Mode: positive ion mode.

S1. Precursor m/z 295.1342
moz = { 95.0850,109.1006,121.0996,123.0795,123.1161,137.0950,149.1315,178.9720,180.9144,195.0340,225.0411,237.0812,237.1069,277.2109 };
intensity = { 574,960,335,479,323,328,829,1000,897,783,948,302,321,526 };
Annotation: Fragments with one fitting formula: 149.1315 C11H17+, 123.1161 C9H15+, 109.1006 C8H13+, 95.0850 C7H11+. No confident formula. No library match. Retention 78.5 min.

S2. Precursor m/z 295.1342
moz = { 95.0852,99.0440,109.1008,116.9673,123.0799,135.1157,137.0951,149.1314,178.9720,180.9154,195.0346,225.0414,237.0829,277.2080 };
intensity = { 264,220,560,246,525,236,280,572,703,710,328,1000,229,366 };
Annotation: Fragments with one fitting formula: 149.1314 C11H17+, 135.1157 C10H15+, 123.0799 C8H11O+, 109.1008 C8H13+, 99.0440 C5H7O2+, 95.0852 C7H11+. No confident formula. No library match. Retention 79.5 min.

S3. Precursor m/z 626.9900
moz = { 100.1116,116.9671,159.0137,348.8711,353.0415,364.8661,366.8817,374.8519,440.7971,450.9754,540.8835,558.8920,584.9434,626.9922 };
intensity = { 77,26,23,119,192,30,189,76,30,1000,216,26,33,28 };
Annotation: Likely inorganic or metal-containing ion. Confidence 0.80. Retention 79.7 min.

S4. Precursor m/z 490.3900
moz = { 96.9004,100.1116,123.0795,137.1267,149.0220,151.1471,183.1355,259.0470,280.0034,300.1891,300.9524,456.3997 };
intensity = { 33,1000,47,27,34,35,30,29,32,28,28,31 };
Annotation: Fragments with one fitting formula: 100.1116 C6H14N+. Formula candidates: C27H56NO4S+ (score 0.14, explains 53%). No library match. Retention 80.1 min.

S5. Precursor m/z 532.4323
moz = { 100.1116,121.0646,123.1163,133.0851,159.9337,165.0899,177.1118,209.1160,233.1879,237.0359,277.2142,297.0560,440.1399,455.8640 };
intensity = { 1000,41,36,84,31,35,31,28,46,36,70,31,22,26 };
ion = ["C6H14N+","C8H9O+","","","","","","","C16H25O+","","C18H29O2+","","",""]
Annotation: Best ion formula, uncertain: C33H58NO4+. A better scan would help confirm this. Confidence 0.78. Retention 78.6 min.

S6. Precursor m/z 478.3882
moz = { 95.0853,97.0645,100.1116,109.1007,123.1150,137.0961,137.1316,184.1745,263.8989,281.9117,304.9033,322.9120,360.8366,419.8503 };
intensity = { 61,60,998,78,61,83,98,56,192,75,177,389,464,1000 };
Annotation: Fragments with one fitting formula: 137.1316 C10H17+, 137.0961 C9H13O+, 109.1007 C8H13+, 100.1116 C6H14N+, 97.0645 C6H9O+, 95.0853 C7H11+. No confident formula. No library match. Retention 79.1 min.

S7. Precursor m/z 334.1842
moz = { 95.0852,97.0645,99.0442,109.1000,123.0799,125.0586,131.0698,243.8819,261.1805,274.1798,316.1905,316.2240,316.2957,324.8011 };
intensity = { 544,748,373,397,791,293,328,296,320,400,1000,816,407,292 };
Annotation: Best ion formula, uncertain: C15H28NO7+. The call may need more than this one scan. Retention 80.2 min.

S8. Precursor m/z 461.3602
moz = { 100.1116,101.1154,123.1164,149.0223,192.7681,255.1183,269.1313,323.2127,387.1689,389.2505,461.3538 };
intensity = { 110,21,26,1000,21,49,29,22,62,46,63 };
ion = ["","","","C8H5O3+","","","","","","",""]
Annotation: Likely formula C29H48O4 ([M+H]+, ion C29H49O4+). Likely class: Benzene and substituted derivatives. Confidence 0.91. Retention 78.0 min.
Candidates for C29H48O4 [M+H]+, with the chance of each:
- 1-O-decyl 2-O-undecyl benzene-1,2-dicarboxylate, CCCCCCCCCCCOC(=O)c1ccccc1C(=O)OCCCCCCCCCC (16%)
- 2-henicosoxycarbonylbenzoic acid, CCCCCCCCCCCCCCCCCCCCCOC(=O)c1ccccc1C(=O)O (10%)
- 2-O-heptan-2-yl 1-O-tetradecyl benzene-1,2-dicarboxylate, CCCCCCCCCCCCCCOC(=O)c1ccccc1C(=O)OC(C)CCCCC (3%)
- other (71%)

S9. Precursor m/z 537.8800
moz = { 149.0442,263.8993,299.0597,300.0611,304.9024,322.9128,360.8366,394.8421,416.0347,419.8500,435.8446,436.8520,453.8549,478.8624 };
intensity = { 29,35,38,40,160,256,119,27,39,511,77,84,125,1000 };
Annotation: Likely inorganic or metal-containing ion. Confidence 0.80. Retention 79.6 min.

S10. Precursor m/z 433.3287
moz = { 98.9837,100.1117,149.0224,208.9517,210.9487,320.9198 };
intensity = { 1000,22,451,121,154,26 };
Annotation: Best ion formula, uncertain: C27H45O4+. Much of the strong signal is not assigned to this ion. Retention 78.3 min.

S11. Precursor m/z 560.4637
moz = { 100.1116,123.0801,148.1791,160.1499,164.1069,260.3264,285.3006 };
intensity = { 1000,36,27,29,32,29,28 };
ion = ["C6H14N+","","","","","",""]
Annotation: Best ion formula, uncertain: C35H62NO4+. Confidence 0.73. Retention 78.3 min.

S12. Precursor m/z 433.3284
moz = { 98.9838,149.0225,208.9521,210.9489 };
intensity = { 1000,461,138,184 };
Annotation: Best ion formula, uncertain: C27H45O4+. Much of the strong signal is not assigned to this ion. Retention 80.3 min.

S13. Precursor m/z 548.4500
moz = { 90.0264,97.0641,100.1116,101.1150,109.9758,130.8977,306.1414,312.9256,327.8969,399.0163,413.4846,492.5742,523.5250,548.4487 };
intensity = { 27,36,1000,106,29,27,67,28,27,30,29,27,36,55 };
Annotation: Fragments with one fitting formula: 100.1116 C6H14N+. Formula candidates: C30H62NO7+ (score 0.13, explains 31%). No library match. Retention 79.4 min.

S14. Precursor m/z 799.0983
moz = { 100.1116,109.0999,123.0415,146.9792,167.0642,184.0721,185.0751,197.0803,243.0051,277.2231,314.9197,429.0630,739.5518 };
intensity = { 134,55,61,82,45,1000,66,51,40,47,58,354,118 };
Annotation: Fragments with one fitting formula: 109.0999 C8H13+, 100.1116 C6H14N+. No confident formula. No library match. Retention 78.2 min.

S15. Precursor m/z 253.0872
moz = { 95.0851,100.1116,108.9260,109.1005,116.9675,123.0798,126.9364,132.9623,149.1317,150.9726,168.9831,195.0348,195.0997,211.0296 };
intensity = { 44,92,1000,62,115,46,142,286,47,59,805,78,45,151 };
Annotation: Fragments with one fitting formula: 109.1005 C8H13+. No confident formula. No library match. Retention 80.5 min.

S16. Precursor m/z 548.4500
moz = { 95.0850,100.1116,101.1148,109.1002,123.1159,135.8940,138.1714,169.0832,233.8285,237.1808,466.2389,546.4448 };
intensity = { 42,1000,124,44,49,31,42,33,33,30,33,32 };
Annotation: Fragments with one fitting formula: 100.1116 C6H14N+. Formula candidates: C30H62NO7+ (score 0.24, explains 50%). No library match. Retention 78.1 min.

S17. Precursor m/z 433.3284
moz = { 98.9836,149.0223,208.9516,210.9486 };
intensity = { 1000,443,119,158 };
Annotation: Best ion formula, uncertain: C27H45O4+. Much of the strong signal is not assigned to this ion. Retention 79.3 min.

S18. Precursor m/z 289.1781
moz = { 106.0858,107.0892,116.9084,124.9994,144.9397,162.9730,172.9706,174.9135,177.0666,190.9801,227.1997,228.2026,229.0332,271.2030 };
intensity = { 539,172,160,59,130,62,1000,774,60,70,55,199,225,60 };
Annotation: Best ion formula, uncertain: C18H25O3+. The call may need more than this one scan. Much of the strong signal is not assigned to this ion. Retention 78.1 min.

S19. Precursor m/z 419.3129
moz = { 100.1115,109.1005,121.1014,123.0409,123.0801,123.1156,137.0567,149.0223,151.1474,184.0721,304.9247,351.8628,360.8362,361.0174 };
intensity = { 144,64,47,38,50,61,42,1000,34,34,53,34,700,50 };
ion = ["","C8H13+","C9H13+","","C8H11O+","C9H15+","","C8H5O3+","","","","","",""]
Annotation: [M+H]+ of C26H42O4; a weak lead is Diisononyl phthalate, CC(C)CCCCCCOC(=O)c1ccccc1C(=O)OCCCCCCC(C)C or something close to it. Confidence 0.55. Retention 79.8 min.
Candidates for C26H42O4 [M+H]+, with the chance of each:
- Diisononyl phthalate, CC(C)CCCCCCOC(=O)c1ccccc1C(=O)OCCCCCCC(C)C (49%)
- other (51%)

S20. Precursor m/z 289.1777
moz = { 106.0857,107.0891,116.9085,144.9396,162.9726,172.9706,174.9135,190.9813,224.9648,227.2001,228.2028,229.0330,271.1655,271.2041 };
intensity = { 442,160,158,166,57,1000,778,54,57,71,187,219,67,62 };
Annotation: Best ion formula, uncertain: C18H25O3+. The call may need more than this one scan. Much of the strong signal is not assigned to this ion. Retention 80.0 min.

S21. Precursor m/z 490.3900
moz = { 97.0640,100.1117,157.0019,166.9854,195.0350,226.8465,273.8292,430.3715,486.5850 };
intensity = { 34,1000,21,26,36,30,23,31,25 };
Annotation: Fragments with one fitting formula: 100.1117 C6H14N+. Formula candidates: C27H56NO4S+ (score 0.10, explains 51%). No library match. Retention 78.9 min.

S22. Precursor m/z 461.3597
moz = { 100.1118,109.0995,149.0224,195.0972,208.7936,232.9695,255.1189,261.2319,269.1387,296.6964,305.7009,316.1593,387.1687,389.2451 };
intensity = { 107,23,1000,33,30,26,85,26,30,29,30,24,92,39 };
ion = ["","","C8H5O3+","","","","","","","","","","",""]
Annotation: Likely formula C29H48O4 ([M+H]+, ion C29H49O4+). Likely class: Benzene and substituted derivatives. A better scan would help confirm this. Confidence 0.75. Retention 80.3 min.
Candidates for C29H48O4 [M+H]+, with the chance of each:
- 1-O-decyl 2-O-undecyl benzene-1,2-dicarboxylate, CCCCCCCCCCCOC(=O)c1ccccc1C(=O)OCCCCCCCCCC (15%)
- 2-henicosoxycarbonylbenzoic acid, CCCCCCCCCCCCCCCCCCCCCOC(=O)c1ccccc1C(=O)O (5%)
- other (80%)

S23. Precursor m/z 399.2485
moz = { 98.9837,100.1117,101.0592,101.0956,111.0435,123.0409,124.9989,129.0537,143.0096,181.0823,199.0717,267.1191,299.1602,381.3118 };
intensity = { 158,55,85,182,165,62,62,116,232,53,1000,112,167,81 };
ion = ["H4O4P+","","C5H9O2+","C6H13O+","C6H7O2+","","C2H6O4P+","C6H9O3+","C2H8O5P+","","C6H16O5P+","","C12H28O6P+",""]
Annotation: [M+H]+ of C18H39O7P; probably Tri(butoxyethyl)phosphate, CCCCOCCOP(=O)(OCCOCCCC)OCCOCCCC or a near isomer. Likely class: Organic phosphoric acids and derivatives. Confidence 0.87. Retention 80.1 min.
Candidates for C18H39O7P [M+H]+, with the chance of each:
- Tri(butoxyethyl)phosphate, CCCCOCCOP(=O)(OCCOCCCC)OCCOCCCC (44%)
- other (56%)

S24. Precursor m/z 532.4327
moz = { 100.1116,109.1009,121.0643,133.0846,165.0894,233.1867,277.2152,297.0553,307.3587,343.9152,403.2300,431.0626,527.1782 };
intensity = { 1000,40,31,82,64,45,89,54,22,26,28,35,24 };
ion = ["C6H14N+","","","","C10H13O2+","","C18H29O2+","","","","","",""]
Annotation: Best ion formula, uncertain: C33H58NO4+. A better scan would help confirm this. Confidence 0.75. Retention 79.6 min.

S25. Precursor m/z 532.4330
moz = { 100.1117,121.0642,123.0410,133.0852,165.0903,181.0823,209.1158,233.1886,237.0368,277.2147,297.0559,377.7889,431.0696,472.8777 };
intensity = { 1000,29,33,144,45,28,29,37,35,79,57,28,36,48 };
ion = ["C6H14N+","","","","C10H13O2+","","","","","C18H29O2+","","","",""]
Annotation: Best ion formula, uncertain: C33H58NO4+. A better scan would help confirm this. Confidence 0.71. Retention 80.6 min.

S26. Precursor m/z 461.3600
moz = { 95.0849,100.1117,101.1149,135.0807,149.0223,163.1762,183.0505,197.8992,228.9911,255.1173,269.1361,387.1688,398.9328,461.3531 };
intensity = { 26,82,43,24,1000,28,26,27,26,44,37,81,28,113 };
ion = ["","","","","C8H5O3+","","","","","","","","",""]
Annotation: Likely formula C29H48O4 ([M+H]+, ion C29H49O4+). Likely class: Benzene and substituted derivatives. Confidence 0.91. Retention 79.2 min.
Candidates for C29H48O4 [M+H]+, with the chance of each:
- 1-O-decyl 2-O-undecyl benzene-1,2-dicarboxylate, CCCCCCCCCCCOC(=O)c1ccccc1C(=O)OCCCCCCCCCC (16%)
- 2-henicosoxycarbonylbenzoic acid, CCCCCCCCCCCCCCCCCCCCCOC(=O)c1ccccc1C(=O)O (10%)
- 2-O-heptan-2-yl 1-O-tetradecyl benzene-1,2-dicarboxylate, CCCCCCCCCCCCCCOC(=O)c1ccccc1C(=O)OC(C)CCCCC (3%)
- other (71%)

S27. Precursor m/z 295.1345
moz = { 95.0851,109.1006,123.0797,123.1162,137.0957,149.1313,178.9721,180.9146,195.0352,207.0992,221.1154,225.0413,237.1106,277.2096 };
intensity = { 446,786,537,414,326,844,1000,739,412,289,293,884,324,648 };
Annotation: Fragments with one fitting formula: 149.1313 C11H17+, 137.0957 C9H13O+, 123.1162 C9H15+, 123.0797 C8H11O+, 109.1006 C8H13+, 95.0851 C7H11+. No confident formula. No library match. Retention 80.6 min.

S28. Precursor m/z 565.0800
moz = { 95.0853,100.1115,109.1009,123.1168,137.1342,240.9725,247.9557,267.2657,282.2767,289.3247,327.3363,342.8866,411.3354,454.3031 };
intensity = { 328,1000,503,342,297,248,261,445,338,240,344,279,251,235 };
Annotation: Best ion formula, uncertain: C16H27N2O16P2+. A better scan would help confirm this. Retention 79.0 min.

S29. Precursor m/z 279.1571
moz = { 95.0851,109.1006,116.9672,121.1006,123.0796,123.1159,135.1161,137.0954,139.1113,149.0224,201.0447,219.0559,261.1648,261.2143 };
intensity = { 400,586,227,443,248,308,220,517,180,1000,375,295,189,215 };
ion = ["C7H11+","C8H13+","","C9H13+","C8H11O+","C9H15+","C10H15+","C9H13O+","C9H15O+","C8H5O3+","","","",""]
Annotation: Likely formula C16H22O4 ([M+H]+, ion C16H23O4+). Likely class: Benzene and substituted derivatives. Confidence 0.85. Retention 78.2 min.
Candidates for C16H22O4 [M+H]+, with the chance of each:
- Dibutyl phthalate, CCCCOC(=O)c1ccccc1C(=O)OCCCC (26%)
- MEHP, CCCCC(CC)COC(=O)c1ccccc1C(=O)O (9%)
- Diisobutyl phthalate, CC(C)COC(=O)c1ccccc1C(=O)OCC(C)C (8%)
- Octyl hydrogen phthalate, CCCCCCCCOC(=O)c1ccccc1C(=O)O (4%)
- other (53%)

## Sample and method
Species: Mus musculus
Instrument: LTQ Orbitrap Velos
Time: 7 days
Material: lung
Method: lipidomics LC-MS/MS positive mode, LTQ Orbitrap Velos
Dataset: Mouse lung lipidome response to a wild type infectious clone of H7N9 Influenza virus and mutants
